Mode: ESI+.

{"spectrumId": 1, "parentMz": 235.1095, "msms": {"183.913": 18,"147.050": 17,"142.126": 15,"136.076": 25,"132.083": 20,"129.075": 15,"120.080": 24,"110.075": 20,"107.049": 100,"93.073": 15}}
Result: Low-mass fragments fit 136.076 C8H10NO+. It comes off at 1.6 min.

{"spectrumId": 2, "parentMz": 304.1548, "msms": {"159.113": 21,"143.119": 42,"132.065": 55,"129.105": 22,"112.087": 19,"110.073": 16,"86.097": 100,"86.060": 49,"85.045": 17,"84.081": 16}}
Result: Best ion formula, uncertain: C17H22NO4+. It comes off at 1.8 min.
Annotated peaks: 84.081: C5H10N+; 86.060: C4H8NO+; 86.097: C5H12N+; 132.065: C5H10NO3+

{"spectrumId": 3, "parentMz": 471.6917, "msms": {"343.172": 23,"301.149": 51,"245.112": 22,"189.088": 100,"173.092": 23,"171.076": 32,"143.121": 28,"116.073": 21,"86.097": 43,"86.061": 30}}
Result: Low-mass fragments fit 171.076 C7H11N2O3+, 86.097 C5H12N+. It comes off at 1.8 min.

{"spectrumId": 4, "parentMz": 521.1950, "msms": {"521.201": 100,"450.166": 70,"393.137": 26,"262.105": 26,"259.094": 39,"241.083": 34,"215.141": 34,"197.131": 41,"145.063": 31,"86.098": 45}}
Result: Not annotated. It comes off at 2.0 min.

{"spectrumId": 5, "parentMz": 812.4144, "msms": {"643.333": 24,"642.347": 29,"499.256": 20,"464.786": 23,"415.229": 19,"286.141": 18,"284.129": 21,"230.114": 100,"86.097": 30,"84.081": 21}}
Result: Low-mass fragments fit 86.097 C5H12N+, 84.081 C5H10N+. It comes off at 2.9 min.

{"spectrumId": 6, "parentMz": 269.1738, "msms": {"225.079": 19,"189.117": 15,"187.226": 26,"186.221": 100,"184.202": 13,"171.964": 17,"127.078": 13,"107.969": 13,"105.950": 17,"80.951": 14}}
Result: No annotation. It comes off at 5.3 min.

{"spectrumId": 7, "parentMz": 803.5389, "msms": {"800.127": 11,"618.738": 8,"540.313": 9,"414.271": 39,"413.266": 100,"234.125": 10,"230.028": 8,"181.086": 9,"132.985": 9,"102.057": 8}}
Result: Best ion formula, uncertain: C48H76NaO8+. This scan alone may not settle the call. It comes off at 5.7 min.
Annotated peaks: 181.086: C10H13O3+; 234.125: C14H18O3+•; 413.266: C24H38NaO4+

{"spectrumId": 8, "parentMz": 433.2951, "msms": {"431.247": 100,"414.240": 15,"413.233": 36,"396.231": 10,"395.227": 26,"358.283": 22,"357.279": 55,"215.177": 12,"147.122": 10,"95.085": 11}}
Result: Best ion formula, uncertain: C26H41O5+. Some main peaks are unassigned, so the spectrum may be mixed. It comes off at 6.0 min.

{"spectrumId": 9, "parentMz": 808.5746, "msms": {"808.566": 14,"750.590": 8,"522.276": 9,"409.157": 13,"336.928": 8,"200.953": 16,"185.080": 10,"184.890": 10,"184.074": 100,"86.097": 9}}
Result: [M+H]+ of C42H82NO11P; a weak lead is CCCCCCCCCCCCCCCC(=O)OCC(COP(=O)([O-])OCC[N+](C)(C)C)OC(=O)CCCCCCCC1OOC(CCCCCCCC)O1 or something close to it. This scan alone may not settle the call. It comes off at 6.8 min.
Structure candidates for C42H82NO11P [M+H]+, most likely first: CCCCCCCCCCCCCCCC(=O)OCC(COP(=O)([O-])OCC[N+](C)(C)C)OC(=O)CCCCCCCC1OOC(CCCCCCCC)O1: 60%; not listed: 40%
Annotated peaks: 86.097: C5H12N+; 184.074: C5H15NO4P+; 808.566: precursor

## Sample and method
Source given for the study: multiple bacteria species
Acquired on: maXis
Strain: Coprobacillus sp. 8_2_54BFAA
Time: 72 h anaerobic incubation
Medium: fecal culture medium with bile salts
Method: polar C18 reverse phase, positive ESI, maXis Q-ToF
Extract: methanol
Material: bacterial culture
Project: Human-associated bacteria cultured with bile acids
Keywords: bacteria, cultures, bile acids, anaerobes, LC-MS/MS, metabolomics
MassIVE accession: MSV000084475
